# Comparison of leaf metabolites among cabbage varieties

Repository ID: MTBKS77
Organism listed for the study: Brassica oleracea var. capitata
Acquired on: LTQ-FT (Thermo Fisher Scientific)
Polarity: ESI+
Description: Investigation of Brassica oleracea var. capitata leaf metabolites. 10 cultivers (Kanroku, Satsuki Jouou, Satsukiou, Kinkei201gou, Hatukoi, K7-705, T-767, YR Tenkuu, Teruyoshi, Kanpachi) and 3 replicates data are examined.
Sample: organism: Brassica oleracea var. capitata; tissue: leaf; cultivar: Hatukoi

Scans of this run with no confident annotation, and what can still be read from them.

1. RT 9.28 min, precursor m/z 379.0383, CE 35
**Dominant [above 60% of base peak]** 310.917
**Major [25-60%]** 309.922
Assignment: Likely inorganic or metal-containing ion. A better scan would help confirm this. (p = 0.78)

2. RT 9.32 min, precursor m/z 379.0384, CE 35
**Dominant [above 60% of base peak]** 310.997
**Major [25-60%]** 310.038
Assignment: Likely inorganic or metal-containing ion. A better scan would help confirm this. (p = 0.78)

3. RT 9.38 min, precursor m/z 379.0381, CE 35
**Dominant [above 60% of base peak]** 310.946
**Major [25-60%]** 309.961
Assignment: Likely inorganic or metal-containing ion. A better scan would help confirm this. (p = 0.78)
